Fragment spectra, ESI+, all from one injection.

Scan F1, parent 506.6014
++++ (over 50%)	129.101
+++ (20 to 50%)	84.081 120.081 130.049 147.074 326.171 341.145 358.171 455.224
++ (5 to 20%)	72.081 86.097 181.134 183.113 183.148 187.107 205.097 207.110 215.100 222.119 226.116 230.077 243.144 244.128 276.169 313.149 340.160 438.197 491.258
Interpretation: By mass alone: 120.081 C8H10N+, 86.097 C5H12N+, 84.081 C5H10N+, 72.081 C4H10N+. Often a marker: 120.081 (phenylalanine immonium), 84.081 (lysine or pipecolate immonium); isomers are possible. RT 195 s.

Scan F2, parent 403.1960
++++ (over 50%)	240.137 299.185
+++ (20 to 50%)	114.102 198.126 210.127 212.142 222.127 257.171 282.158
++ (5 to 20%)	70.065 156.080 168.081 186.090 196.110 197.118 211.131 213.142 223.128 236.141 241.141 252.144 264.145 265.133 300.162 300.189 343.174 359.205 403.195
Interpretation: Precursor loses CO2 to 359.205, C2H4O2 to 343.174. By mass alone: 70.065 C4H8N+. Candidate ion formulas, none certain: C20H27N4O5+ (score 0.25, explains 97%). RT 172 s.

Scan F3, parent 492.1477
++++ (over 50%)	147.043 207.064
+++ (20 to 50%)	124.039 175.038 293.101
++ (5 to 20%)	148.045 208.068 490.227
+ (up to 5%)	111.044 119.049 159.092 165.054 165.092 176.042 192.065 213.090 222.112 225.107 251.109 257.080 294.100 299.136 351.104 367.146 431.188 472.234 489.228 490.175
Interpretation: C23H26NO11+; most likely C23H25NO11 as [M+H]+. No structure assigned. A better scan would help confirm this. (p = 0.91). RT 174 s.
Possible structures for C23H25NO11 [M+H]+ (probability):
  COc1cc(C=CC(=O)OCC2OC(OC(=O)c3cccnc3)C(O)C(O)C2O)cc(OC)c1O (in silico) (19%)
  something else (81%)
Peak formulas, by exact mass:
  m/z 293.101 C15H17O6+
  m/z 207.064 C11H11O4+
  m/z 175.038 C10H7O3+
  m/z 147.043 C9H7O2+
  m/z 124.039 C6H6NO2+

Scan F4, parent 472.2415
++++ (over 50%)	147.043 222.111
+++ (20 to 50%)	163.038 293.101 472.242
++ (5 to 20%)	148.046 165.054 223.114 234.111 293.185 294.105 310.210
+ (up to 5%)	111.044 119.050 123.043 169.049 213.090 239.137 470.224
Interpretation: [M+H]+ of C25H33N3O6; best candidate, uncertain: O=C(C=Cc1ccc(O)c(O)c1)NCCCCNCCCNC(=O)CCc1ccc(O)c(O)c1. (p = 0.55). RT 173 s.
Possible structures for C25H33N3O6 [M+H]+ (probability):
  O=C(C=Cc1ccc(O)c(O)c1)NCCCCNCCCNC(=O)CCc1ccc(O)c(O)c1 (55%)
  something else (45%)
Peak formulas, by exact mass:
  m/z 472.242 C25H34N3O6+ precursor
  m/z 310.210 C16H28N3O3+
  m/z 293.185 C16H25N2O3+
  m/z 293.101 C15H17O6+
  m/z 234.111 C13H16NO3+
  m/z 222.111 C12H16NO3+
  m/z 165.054 C9H9O3+
  m/z 163.038 C9H7O3+
  m/z 147.043 C9H7O2+
  m/z 123.043 C7H7O2+

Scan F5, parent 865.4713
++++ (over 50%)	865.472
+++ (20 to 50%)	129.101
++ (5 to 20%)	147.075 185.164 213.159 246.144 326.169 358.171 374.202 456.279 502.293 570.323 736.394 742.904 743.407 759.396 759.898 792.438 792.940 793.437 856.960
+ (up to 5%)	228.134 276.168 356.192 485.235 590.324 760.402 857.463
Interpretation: By mass alone: 147.075 C5H11N2O3+. RT 205 s.

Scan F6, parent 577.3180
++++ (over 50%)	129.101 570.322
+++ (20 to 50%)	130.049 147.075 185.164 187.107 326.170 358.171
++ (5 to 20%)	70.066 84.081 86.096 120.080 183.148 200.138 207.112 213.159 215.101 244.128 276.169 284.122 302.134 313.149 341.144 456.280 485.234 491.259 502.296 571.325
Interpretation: By mass alone: 120.080 C8H10N+, 86.096 C5H12N+, 84.081 C5H10N+, 70.066 C4H8N+. Often a marker: 120.080 (phenylalanine immonium), 86.096 (leucine or isoleucine immonium), 84.081 (lysine or pipecolate immonium); isomers are possible. RT 204 s.

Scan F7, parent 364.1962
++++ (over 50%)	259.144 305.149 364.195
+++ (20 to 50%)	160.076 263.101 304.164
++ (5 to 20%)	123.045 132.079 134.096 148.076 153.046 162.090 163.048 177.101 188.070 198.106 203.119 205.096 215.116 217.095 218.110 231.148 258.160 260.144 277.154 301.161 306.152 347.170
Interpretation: C17H26N5O4+; most likely C17H25N5O4 as [M+H]+. No structure assigned. (p = 0.86). RT 183 s.
Peak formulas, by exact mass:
  m/z 364.195 C17H26N5O4+ precursor
  m/z 347.170 C17H23N4O4+ (NH3 lost)
  m/z 305.149 C16H21N2O4+ (CH5N3 lost)
  m/z 304.164 C16H22N3O3+ (CH4N2O lost)
  m/z 277.154 C15H21N2O3+ (C2H5N3O lost)
  m/z 263.101 C13H15N2O4+
  m/z 259.144 C15H19N2O2+
  m/z 258.160 C15H20N3O+
  m/z 231.148 C14H19N2O+
  m/z 215.116 C13H15N2O+
  m/z 205.096 C11H13N2O2+
  m/z 188.070 C11H10NO2+
  m/z 177.101 C10H13N2O+
  m/z 162.090 C10H12NO+
  m/z 160.076 C10H10NO+
  m/z 148.076 C9H10NO+
  m/z 134.096 C9H12N+

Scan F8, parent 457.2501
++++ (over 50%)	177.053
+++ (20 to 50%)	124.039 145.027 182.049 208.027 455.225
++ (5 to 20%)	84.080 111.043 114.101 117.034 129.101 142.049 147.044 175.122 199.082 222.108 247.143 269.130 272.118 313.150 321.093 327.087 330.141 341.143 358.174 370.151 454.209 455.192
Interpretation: By mass alone: 142.049 C6H8NO3+, 114.101 C5H12N3+, 84.080 C5H10N+. RT 169 s.

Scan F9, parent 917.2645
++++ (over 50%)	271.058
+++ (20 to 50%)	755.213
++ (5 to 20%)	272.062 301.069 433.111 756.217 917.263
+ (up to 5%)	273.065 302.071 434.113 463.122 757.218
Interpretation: C43H49O22+; most likely C43H49O22 as [M]+. No structure assigned. (p = 0.86). RT 200 s.
Possible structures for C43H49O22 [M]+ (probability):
  Pelargonidin 3-(4'''-feruloylrutinoside)-5-glucoside, COc1cc(C=CC(=O)OC2C(C)OC(OCC3OC(Oc4cc5c(OC6OC(CO)C(O)C(O)C6O)cc(O)cc5[o+]c4-c4ccc(O)cc4)C(O)C(O)C3O)C(O)C2O)ccc1O (27%)
  something else (73%)
Peak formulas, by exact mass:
  m/z 917.263 C43H49O22+ precursor
  m/z 755.213 C37H39O17+
  m/z 433.111 C21H21O10+
  m/z 301.069 C16H13O6+
  m/z 271.058 C15H11O5+

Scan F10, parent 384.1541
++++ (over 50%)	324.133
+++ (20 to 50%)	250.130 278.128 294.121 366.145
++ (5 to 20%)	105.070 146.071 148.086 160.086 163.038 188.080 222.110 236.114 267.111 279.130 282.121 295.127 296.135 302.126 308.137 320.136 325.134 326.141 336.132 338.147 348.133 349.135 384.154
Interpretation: Best ion formula, uncertain: C20H22N3O5+. (p = 0.59). RT 179 s.
Peak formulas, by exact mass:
  m/z 384.154 C20H22N3O5+ precursor
  m/z 366.145 C20H20N3O4+ (H2O lost)
  m/z 348.133 C20H18N3O3+ (2 H2O lost)
  m/z 338.147 C19H20N3O3+ (CH2O2 lost)
  m/z 336.132 C19H18N3O3+ (CH4O2 lost)
  m/z 324.133 C18H18N3O3+ (C2H4O2 lost)
  m/z 308.137 C18H18N3O2+ (C2H4O3 lost)
  m/z 302.126 C19H16N3O+ (CH6O4 lost)
  m/z 295.127 C14H19N2O5+ (C6H3N lost)
  m/z 294.121 C17H16N3O2+ (C3H6O3 lost)
  m/z 282.121 C16H16N3O2+
  m/z 278.128 C17H16N3O+
  m/z 267.111 C16H15N2O2+
  m/z 222.110 C12H16NO3+
  m/z 188.080 C10H10N3O+
  m/z 163.038 C9H7O3+
  m/z 160.086 C9H10N3+
  m/z 148.086 C8H10N3+
  m/z 146.071 C8H8N3+
  m/z 105.070 C8H9+

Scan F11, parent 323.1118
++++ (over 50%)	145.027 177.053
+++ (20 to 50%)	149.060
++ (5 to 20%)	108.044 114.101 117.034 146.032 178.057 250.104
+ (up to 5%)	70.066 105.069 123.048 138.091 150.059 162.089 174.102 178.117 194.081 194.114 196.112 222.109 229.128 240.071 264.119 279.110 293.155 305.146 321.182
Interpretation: C16H19O7+; most likely C16H18O7 as [M+H]+. No structure assigned. A better scan would help confirm this. (p = 0.76). RT 184 s.
Peak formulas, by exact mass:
  m/z 177.053 C10H9O3+
  m/z 149.060 C9H9O2+
  m/z 145.027 C9H5O2+
  m/z 117.034 C8H5O+
  m/z 105.069 C8H9+

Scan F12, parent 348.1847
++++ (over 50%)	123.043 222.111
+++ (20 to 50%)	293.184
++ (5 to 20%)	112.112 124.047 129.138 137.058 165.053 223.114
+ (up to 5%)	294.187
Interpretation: By mass alone: 129.138 C7H17N2+, 112.112 C7H14N+. RT 193 s.

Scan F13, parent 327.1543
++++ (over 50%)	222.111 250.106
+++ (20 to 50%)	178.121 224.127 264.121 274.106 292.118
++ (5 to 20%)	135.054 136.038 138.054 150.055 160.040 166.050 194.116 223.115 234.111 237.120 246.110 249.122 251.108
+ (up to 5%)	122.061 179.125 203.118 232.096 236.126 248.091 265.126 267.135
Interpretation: Best ion formula, uncertain: C15H23N2O6+. (p = 0.52). RT 187 s.
Peak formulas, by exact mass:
  m/z 292.118 C15H18NO5+ (H2O + NH3 lost)
  m/z 274.106 C15H16NO4+ (2 H2O + NH3 lost)
  m/z 264.121 C14H18NO4+ (CH5NO2 lost)
  m/z 250.106 C13H16NO4+ (C2H7NO2 lost)
  m/z 249.122 C13H17N2O3+ (C2H6O3 lost)
  m/z 246.110 C14H16NO3+ (CH7NO3 lost)
  m/z 236.126 C13H18NO3+ (C2H5NO3 lost)
  m/z 234.111 C13H16NO3+ (C2H7NO3 lost)
  m/z 232.096 C13H14NO3+ (C2H9NO3 lost)
  m/z 224.127 C12H18NO3+
  m/z 222.111 C12H16NO3+
  m/z 194.116 C11H16NO2+
  m/z 178.121 C11H16NO+
  m/z 166.050 C8H8NO3+
  m/z 160.040 C9H6NO2+
  m/z 150.055 C8H8NO2+
  m/z 138.054 C7H8NO2+
  m/z 136.038 C7H6NO2+
  m/z 135.054 C7H7N2O+
  m/z 122.061 C7H8NO+

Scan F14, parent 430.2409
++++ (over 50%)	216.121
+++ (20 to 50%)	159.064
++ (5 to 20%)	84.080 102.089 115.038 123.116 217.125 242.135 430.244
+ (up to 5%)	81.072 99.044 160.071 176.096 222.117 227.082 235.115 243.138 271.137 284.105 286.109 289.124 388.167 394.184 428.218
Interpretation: Likely COC(=O)CCC(=O)OCCN1C(C)(C)CC(OC(=O)CCC(=O)OC)CC1(C)C (C21H35NO8, [M+H]+). (p = 0.78). RT 205 s.
Possible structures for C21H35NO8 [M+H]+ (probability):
  COC(=O)CCC(=O)OCCN1C(C)(C)CC(OC(=O)CCC(=O)OC)CC1(C)C (78%)
  something else (22%)
Peak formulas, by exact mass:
  m/z 430.244 C21H36NO8+ precursor
  m/z 216.121 C10H18NO4+
  m/z 159.064 C7H11O4+
  m/z 123.116 C9H15+
  m/z 115.038 C5H7O3+
  m/z 84.080 C5H10N+ tetrahydropyridinium (piperidine type)

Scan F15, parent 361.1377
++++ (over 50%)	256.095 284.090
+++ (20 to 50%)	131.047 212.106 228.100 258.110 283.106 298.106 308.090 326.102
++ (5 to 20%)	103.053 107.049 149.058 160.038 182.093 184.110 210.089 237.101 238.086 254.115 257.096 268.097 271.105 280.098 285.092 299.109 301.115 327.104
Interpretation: C18H21N2O6+; most likely C18H20N2O6 as [M+H]+. No structure assigned. (p = 0.87). RT 193 s.
Peak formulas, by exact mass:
  m/z 326.102 C18H16NO5+ (H2O + NH3 lost)
  m/z 308.090 C18H14NO4+ (2 H2O + NH3 lost)
  m/z 301.115 C16H17N2O4+ (C2H4O2 lost)
  m/z 298.106 C17H16NO4+ (CH5NO2 lost)
  m/z 284.090 C16H14NO4+ (C2H7NO2 lost)
  m/z 283.106 C16H15N2O3+ (C2H6O3 lost)
  m/z 280.098 C17H14NO3+ (CH7NO3 lost)
  m/z 271.105 C15H15N2O3+ (C3H6O3 lost)
  m/z 268.097 C16H14NO3+ (C2H7NO3 lost)
  m/z 258.110 C15H16NO3+
  m/z 256.095 C15H14NO3+
  m/z 254.115 C16H16NO2+
  m/z 238.086 C15H12NO2+
  m/z 237.101 C15H13N2O+
  m/z 228.100 C14H14NO2+
  m/z 212.106 C14H14NO+
  m/z 210.089 C14H12NO+
  m/z 184.110 C13H14N+
  m/z 160.038 C9H6NO2+
  m/z 131.047 C9H7O+
  m/z 107.049 C7H7O+
  m/z 103.053 C8H7+

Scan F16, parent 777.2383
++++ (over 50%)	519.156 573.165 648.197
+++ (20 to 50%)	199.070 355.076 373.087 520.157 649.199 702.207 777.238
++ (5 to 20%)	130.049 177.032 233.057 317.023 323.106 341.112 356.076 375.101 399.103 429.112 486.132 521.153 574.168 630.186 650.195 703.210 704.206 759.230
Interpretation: Precursor loses H2O to 759.230, C2H5NO2 to 702.207, C5H7NO3 to 648.197. RT 180 s.

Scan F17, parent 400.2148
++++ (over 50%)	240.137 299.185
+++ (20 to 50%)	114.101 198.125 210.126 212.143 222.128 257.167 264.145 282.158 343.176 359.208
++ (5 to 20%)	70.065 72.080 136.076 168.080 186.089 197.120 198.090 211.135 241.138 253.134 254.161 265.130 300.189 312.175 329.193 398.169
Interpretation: Composition C16H34NO10+; not identified further. A better scan would help confirm this. RT 172 s.

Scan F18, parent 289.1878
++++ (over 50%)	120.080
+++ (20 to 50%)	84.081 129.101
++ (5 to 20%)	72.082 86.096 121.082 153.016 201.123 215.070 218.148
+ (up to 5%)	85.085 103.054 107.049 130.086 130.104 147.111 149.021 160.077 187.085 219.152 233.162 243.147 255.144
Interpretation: By mass alone: 86.096 C5H12N+, 84.081 C5H10N+, 72.082 C4H10N+. Often a marker: 84.081 (lysine or pipecolate immonium); isomers are possible. Candidate ion formulas, none certain: C17H25N2O2+ (score 0.12, explains 60%). RT 170 s.

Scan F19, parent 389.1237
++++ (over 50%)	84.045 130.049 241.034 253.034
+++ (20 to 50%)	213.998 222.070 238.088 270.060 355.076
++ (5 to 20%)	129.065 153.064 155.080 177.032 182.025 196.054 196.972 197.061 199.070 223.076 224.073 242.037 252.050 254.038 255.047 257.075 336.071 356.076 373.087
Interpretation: By mass alone: 84.045 C4H6NO+. Often a marker: 84.045 (glutamate or glutamine fragment); isomers are possible. RT 180 s.

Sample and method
Organism: Solanum tuberosum
MS platform: maXis
Preparation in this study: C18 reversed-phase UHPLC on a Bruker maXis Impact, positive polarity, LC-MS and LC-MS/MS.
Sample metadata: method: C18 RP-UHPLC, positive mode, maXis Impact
Project: Food potato 2018
Repository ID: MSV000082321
